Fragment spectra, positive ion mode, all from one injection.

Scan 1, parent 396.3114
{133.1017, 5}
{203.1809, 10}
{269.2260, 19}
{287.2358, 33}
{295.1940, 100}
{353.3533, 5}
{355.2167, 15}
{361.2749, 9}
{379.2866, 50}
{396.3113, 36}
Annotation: Precursor loses NH3 to 379.2866. Ion formula C23H42NO4+; adduct and structure open. tR 2.2 min.

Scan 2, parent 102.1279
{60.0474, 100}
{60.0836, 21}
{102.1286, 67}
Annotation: Best ion formula, uncertain: C6H16N+. tR 2.3 min.

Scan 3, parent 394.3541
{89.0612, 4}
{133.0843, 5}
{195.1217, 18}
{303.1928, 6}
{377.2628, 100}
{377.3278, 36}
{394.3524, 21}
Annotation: Precursor loses NH3 to 377.3278. Best ion formula, uncertain: C21H48NO5+. A better scan would help confirm this. tR 2.2 min.

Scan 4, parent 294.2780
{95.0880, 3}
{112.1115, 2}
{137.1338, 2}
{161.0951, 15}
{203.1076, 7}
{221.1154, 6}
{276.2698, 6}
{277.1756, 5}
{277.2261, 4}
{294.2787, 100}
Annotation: Best ion formula, uncertain: C19H36NO+. A better scan would help confirm this. tR 2.2 min.

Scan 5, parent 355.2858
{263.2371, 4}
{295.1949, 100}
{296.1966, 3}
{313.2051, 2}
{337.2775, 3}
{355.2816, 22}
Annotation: Best ion formula, uncertain: C21H39O4+. A better scan would help confirm this. Much of the strong signal is not assigned to this ion. tR 2.3 min.

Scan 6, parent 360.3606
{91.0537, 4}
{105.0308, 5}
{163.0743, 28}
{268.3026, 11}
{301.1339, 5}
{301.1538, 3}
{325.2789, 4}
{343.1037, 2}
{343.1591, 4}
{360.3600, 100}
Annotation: By mass alone: 91.0537 C7H7+. Possible markers: 91.0537 (benzyl or tropylium). tR 2.3 min.

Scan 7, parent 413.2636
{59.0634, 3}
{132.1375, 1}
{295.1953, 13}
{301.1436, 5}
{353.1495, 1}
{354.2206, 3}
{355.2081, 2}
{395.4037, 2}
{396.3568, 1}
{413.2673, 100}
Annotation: Best ion formula, uncertain: C24H38NaO4+. A better scan would help confirm this. tR 2.2 min.

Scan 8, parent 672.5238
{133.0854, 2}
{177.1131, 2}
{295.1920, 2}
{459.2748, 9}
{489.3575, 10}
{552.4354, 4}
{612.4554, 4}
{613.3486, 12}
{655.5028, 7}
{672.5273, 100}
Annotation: Best ion formula, uncertain: C34H74NO11+. A better scan would help confirm this. tR 2.3 min.

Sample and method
Sample origin: Mus musculus
Run details: treatment: high-fat diet plus streptozotocin; material: dorsal root ganglia; time: 24 weeks of age; strain: C57BL/6
Title: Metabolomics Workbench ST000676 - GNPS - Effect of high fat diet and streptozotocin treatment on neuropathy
